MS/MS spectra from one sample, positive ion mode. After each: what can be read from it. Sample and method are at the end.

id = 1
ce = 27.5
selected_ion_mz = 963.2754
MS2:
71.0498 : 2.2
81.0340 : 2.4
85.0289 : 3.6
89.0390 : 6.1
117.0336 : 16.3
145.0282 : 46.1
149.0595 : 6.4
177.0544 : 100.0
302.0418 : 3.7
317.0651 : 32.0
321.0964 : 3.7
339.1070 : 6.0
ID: Tentatively COc1cc(C=CC(=O)OCC2OC(OC3C(Oc4c(-c5ccc(O)c(OC)c5)oc5cc(OC6OC(C)C(O)C(O)C6O)cc(O)c5c4=O)OC(CO)C(O)C3O)C(O)C(O)C2O)ccc1O or a related isomer (C44H50O24, [M+H]+). Likely class: Flavonoids.

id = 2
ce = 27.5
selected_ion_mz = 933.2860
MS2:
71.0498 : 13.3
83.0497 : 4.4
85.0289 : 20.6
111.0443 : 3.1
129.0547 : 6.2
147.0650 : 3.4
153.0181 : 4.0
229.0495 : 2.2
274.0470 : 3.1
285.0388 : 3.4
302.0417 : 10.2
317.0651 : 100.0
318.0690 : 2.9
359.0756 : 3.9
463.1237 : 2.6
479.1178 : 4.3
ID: Likely formula C40H52O25 ([M+H]+, ion C40H53O25+). Likely class: Flavonoids.
Candidates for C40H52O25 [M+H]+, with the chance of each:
  18% COc1cc(-c2oc3cc(OC4OC(CO)C(O)C(O)C4O)cc(O)c3c(=O)c2OC2OC(COC3OC(C)C(O)C(O)C3O)C(O)C(O)C2OC2OC(C)C(O)C(O)C2O)ccc1O
  82% not listed

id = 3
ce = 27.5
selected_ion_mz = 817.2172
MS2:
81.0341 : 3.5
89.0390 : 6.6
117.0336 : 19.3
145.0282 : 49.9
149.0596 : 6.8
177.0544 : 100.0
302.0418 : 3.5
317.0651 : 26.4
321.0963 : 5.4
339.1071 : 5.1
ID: Tentatively COc1cc(C=CC(=O)OCC2OC(OC3C(Oc4c(-c5ccc(O)c(OC)c5)oc5cc(O)cc(O)c5c4=O)OC(CO)C(O)C3O)C(O)C(O)C2O)ccc1O or a related isomer (C38H40O20, [M+H]+). Likely class: Flavonoids.
Candidates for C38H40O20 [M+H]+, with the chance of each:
  16% COc1cc(C=CC(=O)OCC2OC(OC3C(Oc4c(-c5ccc(O)c(OC)c5)oc5cc(O)cc(O)c5c4=O)OC(CO)C(O)C3O)C(O)C(O)C2O)ccc1O
  3% COc1cc(C=CC(=O)OCC2OC(Oc3c(-c4ccc(O)c(OC)c4)oc4cc(O)cc(O)c4c3=O)C(OC3OC(CO)C(O)C(O)C3O)C(O)C2O)ccc1O (in silico)
  3% COc1cc(C=CC(=O)OCC2OC(Oc3c(-c4ccc(O)c(OC)c4)oc4cc(OC5OC(CO)C(O)C(O)C5O)cc(O)c4c3=O)C(O)C(O)C2O)ccc1O (in silico)
  78% not listed

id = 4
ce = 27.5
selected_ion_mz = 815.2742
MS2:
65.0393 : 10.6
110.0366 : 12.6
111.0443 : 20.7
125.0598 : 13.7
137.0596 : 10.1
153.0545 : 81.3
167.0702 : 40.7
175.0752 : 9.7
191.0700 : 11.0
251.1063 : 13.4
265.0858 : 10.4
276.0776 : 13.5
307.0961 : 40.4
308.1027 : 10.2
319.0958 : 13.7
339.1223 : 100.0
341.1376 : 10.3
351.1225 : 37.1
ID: Tentative composition C40H47O18+.

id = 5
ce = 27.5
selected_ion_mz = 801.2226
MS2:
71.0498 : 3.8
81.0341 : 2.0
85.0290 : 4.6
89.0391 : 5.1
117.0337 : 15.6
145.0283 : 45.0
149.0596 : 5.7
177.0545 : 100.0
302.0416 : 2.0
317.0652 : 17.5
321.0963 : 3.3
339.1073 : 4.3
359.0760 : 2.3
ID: Tentatively COc1cc(C=CC(=O)OCC2OC(Oc3c(-c4ccc(O)c(OC)c4)oc4cc(O)cc(O)c4c3=O)C(OC3OC(C)C(O)C(O)C3O)C(O)C2O)ccc1O or a related isomer (C38H40O19, [M+H]+). Likely class: Flavonoids.

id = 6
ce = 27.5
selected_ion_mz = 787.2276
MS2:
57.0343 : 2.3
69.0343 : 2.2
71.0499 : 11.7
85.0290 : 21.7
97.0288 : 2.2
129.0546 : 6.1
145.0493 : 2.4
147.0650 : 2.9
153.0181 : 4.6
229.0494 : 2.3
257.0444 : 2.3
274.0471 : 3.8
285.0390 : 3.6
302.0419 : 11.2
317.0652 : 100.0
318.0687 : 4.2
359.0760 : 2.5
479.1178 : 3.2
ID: Tentatively COc1cc(-c2oc3cc(OC4OC(COC5OC(C)C(O)C(O)C5O)C(O)C(O)C4O)cc(O)c3c(=O)c2OC2OC(CO)C(O)C(O)C2O)ccc1O or a related isomer (C34H42O21, [M+H]+). Likely class: Flavonoids.
Candidates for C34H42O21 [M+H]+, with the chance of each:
  12% COc1cc(-c2oc3cc(OC4OC(CO)C(O)C(O)C4O)cc(O)c3c(=O)c2OC2OC(COC3OC(C)C(O)C(O)C3O)C(O)C(O)C2O)ccc1O
  6% COc1cc(-c2oc3cc(OC4OC(CO)C(O)C(O)C4O)cc(O)c3c(=O)c2OC2OC(CO)C(O)C(O)C2OC2OC(C)C(O)C(O)C2O)ccc1O
  5% COc1cc(-c2oc3cc(OC4OC(COC5OC(C)C(O)C(O)C5O)C(O)C(O)C4O)cc(O)c3c(=O)c2OC2OC(CO)C(O)C(O)C2O)ccc1O
  5% COc1ccc(-c2oc3cc(OC4OC(CO)C(O)C(O)C4O)cc(O)c3c(=O)c2OC2OC(COC3OC(C)C(O)C(O)C3O)C(O)C(O)C2O)cc1O
  72% not listed

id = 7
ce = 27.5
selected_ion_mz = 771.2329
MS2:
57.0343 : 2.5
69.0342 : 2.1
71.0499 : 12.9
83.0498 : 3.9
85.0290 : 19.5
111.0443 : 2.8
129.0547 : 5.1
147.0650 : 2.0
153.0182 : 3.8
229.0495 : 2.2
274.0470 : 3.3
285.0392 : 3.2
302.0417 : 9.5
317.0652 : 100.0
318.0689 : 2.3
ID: Tentatively COc1cc(-c2oc3cc(OC4OC(COC5OC(C)C(O)C(O)C5O)C(O)C(O)C4O)cc(O)c3c(=O)c2OC2OC(C)C(O)C(O)C2O)ccc1O or a related isomer (C34H42O20, [M+H]+). Likely class: Flavonoids.

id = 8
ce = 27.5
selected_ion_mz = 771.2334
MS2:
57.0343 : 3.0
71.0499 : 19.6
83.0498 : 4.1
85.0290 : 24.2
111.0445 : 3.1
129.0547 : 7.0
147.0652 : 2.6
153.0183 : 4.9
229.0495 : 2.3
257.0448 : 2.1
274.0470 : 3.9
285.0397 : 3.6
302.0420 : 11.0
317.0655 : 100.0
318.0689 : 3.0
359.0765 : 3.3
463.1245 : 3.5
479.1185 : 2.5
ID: Tentatively COc1cc(-c2oc3cc(OC4OC(COC5OC(C)C(O)C(O)C5O)C(O)C(O)C4O)cc(O)c3c(=O)c2OC2OC(C)C(O)C(O)C2O)ccc1O or a related isomer (C34H42O20, [M+H]+). Likely class: Flavonoids.

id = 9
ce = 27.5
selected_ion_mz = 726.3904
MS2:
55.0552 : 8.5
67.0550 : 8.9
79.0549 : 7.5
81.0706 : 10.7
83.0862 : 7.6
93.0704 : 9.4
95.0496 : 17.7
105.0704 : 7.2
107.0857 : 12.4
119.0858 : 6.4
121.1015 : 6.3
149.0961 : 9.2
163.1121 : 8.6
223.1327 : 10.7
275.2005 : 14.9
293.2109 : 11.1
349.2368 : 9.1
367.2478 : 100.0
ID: Tentative formulas, best first: C33H60NO16+ 0.79. Top candidate: [M+NH4]+ of C33H56O16. Low-mass fragments fit 163.1121 C11H15O+, 149.0961 C10H13O+, 107.0857 C8H11+, 105.0704 C8H9+, 95.0496 C6H7O+, 93.0704 C7H9+, 83.0862 C6H11+, 79.0549 C6H7+.

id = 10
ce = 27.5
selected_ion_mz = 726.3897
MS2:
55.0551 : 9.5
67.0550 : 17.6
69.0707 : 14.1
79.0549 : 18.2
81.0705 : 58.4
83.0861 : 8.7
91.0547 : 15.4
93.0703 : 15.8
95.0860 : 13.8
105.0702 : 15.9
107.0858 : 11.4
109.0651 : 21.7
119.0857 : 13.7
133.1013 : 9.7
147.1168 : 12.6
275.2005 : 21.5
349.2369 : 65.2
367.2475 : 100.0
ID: Tentative formulas, best first: C33H60NO16+ 0.80. Top candidate: [M+NH4]+ of C33H56O16. Low-mass fragments fit 147.1168 C11H15+, 119.0857 C9H11+, 109.0651 C7H9O+, 105.0702 C8H9+, 95.0860 C7H11+, 93.0703 C7H9+, 91.0547 C7H7+, 81.0705 C6H9+. Often a marker: 91.0547 (benzyl or tropylium); isomers are possible.

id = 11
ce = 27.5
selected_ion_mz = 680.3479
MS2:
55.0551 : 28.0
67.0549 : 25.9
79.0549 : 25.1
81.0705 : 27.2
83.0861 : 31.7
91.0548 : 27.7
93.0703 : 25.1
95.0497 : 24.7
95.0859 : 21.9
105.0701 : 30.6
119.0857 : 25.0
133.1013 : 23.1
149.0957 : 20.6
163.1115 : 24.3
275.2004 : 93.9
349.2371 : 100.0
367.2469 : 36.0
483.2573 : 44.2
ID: Tentatively the lipid MGDG 22:4;O5 (C31H50O15, [M+NH4]+).

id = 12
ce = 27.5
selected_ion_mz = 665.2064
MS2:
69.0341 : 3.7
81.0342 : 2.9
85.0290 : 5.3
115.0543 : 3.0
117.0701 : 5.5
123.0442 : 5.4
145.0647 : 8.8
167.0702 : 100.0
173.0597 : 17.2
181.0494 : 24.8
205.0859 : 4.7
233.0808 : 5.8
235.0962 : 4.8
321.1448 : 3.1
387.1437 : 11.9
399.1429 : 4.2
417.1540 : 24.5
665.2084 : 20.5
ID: Likely formula C31H36O16 ([M+H]+, ion C31H37O16+). Likely class: Lignan glycosides.

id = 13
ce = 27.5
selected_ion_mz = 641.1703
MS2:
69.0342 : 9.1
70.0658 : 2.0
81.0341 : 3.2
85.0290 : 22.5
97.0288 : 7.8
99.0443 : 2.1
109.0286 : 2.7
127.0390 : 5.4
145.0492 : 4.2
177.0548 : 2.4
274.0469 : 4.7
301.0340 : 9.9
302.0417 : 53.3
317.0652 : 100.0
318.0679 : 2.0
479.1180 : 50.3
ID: Likely formula C28H32O17 ([M+H]+, ion C28H33O17+). Likely class: Flavonoids.
Candidates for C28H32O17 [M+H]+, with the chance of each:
  30% Isorhamnetin 3-gentiobioside, COc1cc(-c2oc3cc(O)cc(O)c3c(=O)c2OC2OC(COC3OC(CO)C(O)C(O)C3O)C(O)C(O)C2O)ccc1O
  9% Isorhamnetin 3-sophoroside, COc1cc(-c2oc3cc(O)cc(O)c3c(=O)c2OC2OC(CO)C(O)C(O)C2OC2OC(CO)C(O)C(O)C2O)ccc1O
  3% RH-Mpap, COc1cc(O)c2c(=O)c(OC3OC(CO)C(O)C(O)C3OC3OC(CO)C(O)C(O)C3O)c(-c3ccc(O)c(O)c3)oc2c1
  58% not listed

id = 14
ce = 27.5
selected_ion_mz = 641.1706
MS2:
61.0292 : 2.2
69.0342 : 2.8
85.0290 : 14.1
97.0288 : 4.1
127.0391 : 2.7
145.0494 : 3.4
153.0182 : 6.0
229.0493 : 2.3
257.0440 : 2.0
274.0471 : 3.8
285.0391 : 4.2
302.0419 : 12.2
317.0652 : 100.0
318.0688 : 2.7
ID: Likely formula C28H32O17 ([M+H]+, ion C28H33O17+). Likely class: Flavonoids.
Candidates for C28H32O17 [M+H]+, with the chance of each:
  30% Isorhamnetin 3-gentiobioside, COc1cc(-c2oc3cc(O)cc(O)c3c(=O)c2OC2OC(COC3OC(CO)C(O)C(O)C3O)C(O)C(O)C2O)ccc1O
  9% Isorhamnetin 3-sophoroside, COc1cc(-c2oc3cc(O)cc(O)c3c(=O)c2OC2OC(CO)C(O)C(O)C2OC2OC(CO)C(O)C(O)C2O)ccc1O
  3% RH-Mpap, COc1cc(O)c2c(=O)c(OC3OC(CO)C(O)C(O)C3OC3OC(CO)C(O)C(O)C3O)c(-c3ccc(O)c(O)c3)oc2c1
  58% not listed

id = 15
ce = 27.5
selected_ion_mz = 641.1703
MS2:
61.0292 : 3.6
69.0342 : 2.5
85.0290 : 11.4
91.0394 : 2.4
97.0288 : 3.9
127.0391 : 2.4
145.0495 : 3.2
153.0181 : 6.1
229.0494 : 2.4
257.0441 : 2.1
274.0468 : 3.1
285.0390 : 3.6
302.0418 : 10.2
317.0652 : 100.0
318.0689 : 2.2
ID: Likely formula C28H32O17 ([M+H]+, ion C28H33O17+). Likely class: Flavonoids.
Candidates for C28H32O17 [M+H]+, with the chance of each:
  30% Isorhamnetin 3-gentiobioside, COc1cc(-c2oc3cc(O)cc(O)c3c(=O)c2OC2OC(COC3OC(CO)C(O)C(O)C3O)C(O)C(O)C2O)ccc1O
  9% Isorhamnetin 3-sophoroside, COc1cc(-c2oc3cc(O)cc(O)c3c(=O)c2OC2OC(CO)C(O)C(O)C2OC2OC(CO)C(O)C(O)C2O)ccc1O
  3% RH-Mpap, COc1cc(O)c2c(=O)c(OC3OC(CO)C(O)C(O)C3OC3OC(CO)C(O)C(O)C3O)c(-c3ccc(O)c(O)c3)oc2c1
  58% not listed

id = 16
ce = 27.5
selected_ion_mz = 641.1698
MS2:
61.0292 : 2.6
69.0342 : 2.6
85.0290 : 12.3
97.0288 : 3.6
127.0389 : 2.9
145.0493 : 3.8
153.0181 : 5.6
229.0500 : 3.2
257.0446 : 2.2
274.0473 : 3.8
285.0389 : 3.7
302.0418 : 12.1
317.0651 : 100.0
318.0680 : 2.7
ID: Likely formula C28H32O17 ([M+H]+, ion C28H33O17+). Likely class: Flavonoids.
Candidates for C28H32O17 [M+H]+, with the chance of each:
  30% Isorhamnetin 3-gentiobioside, COc1cc(-c2oc3cc(O)cc(O)c3c(=O)c2OC2OC(COC3OC(CO)C(O)C(O)C3O)C(O)C(O)C2O)ccc1O
  9% Isorhamnetin 3-sophoroside, COc1cc(-c2oc3cc(O)cc(O)c3c(=O)c2OC2OC(CO)C(O)C(O)C2OC2OC(CO)C(O)C(O)C2O)ccc1O
  3% RH-Mpap, COc1cc(O)c2c(=O)c(OC3OC(CO)C(O)C(O)C3OC3OC(CO)C(O)C(O)C3O)c(-c3ccc(O)c(O)c3)oc2c1
  58% not listed

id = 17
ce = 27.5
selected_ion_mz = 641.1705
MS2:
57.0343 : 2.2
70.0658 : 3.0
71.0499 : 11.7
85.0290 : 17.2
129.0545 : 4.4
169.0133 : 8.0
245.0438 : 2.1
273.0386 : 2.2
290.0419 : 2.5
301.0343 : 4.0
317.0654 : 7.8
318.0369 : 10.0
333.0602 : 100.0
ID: [M+H]+ of C28H32O17; probably laricitrin 3-O-rutinoside, COc1cc(-c2oc3cc(O)cc(O)c3c(=O)c2OC2OC(COC3OC(C)C(O)C(O)C3O)C(O)C(O)C2O)cc(O)c1O or a near isomer. Likely class: Flavonoids.

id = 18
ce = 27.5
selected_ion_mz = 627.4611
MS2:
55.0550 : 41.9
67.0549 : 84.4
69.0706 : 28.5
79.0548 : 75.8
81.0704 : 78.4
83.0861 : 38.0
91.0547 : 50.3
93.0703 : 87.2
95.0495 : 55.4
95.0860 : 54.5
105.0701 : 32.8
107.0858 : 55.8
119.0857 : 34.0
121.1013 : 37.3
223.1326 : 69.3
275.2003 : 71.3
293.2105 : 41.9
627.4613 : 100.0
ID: Tentative composition C39H63O6+.

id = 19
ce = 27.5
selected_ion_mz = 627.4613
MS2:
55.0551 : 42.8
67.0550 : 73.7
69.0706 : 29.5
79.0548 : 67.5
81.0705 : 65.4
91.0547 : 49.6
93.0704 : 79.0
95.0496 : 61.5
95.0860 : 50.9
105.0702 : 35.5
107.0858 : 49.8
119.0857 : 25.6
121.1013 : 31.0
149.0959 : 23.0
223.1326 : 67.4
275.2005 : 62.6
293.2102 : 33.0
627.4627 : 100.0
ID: Tentative composition C39H63O6+.

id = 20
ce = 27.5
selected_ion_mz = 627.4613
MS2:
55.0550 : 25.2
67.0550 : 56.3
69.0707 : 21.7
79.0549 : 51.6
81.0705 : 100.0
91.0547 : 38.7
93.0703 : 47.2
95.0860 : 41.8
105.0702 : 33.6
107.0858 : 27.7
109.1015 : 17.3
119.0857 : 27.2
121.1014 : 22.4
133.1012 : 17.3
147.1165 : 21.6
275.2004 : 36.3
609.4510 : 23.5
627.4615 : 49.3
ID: Tentative composition C39H63O6+.

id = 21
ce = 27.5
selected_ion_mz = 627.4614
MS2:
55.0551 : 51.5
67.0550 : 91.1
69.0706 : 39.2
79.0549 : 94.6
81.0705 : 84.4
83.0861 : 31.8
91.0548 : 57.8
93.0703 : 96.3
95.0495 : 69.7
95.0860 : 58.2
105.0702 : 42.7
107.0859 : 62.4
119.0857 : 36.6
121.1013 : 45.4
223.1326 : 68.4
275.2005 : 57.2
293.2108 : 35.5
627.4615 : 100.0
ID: Tentative composition C39H63O6+.

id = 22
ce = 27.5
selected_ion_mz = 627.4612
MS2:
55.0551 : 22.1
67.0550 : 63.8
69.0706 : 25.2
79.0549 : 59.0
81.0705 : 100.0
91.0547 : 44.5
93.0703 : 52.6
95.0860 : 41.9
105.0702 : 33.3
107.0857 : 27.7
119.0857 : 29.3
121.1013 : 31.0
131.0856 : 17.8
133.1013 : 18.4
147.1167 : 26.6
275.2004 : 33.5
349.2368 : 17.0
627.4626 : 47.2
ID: Tentative composition C39H63O6+.

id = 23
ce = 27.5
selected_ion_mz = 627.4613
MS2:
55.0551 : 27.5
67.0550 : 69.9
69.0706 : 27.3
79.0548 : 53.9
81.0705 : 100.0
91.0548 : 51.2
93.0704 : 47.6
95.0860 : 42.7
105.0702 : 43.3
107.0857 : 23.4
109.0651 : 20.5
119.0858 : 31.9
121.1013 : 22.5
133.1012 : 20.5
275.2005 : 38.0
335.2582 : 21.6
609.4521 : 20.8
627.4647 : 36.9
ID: Tentative composition C39H63O6+.

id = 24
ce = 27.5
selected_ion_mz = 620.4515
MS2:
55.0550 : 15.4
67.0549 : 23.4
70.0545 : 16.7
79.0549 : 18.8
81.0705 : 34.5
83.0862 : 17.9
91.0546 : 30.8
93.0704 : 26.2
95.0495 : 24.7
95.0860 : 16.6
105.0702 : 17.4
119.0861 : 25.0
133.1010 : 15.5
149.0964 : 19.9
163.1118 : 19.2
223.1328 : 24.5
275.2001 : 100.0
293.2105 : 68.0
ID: Tentative composition C36H62NO7+.

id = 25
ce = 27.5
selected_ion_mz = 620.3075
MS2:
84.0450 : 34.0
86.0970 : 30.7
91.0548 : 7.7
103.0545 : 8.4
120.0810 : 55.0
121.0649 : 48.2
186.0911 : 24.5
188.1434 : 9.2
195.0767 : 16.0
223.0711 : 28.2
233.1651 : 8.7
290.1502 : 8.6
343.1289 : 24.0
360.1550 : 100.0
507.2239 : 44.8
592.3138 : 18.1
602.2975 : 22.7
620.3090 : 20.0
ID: Likely formula C33H41N5O7 ([M+H]+, ion C33H42N5O7+).

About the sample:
Source given for the study: Opuntia dillenii
MS platform: Q Exactive
Title: Reference metabolome of Opuntia dillenii, several tissues, redundant spectra removed
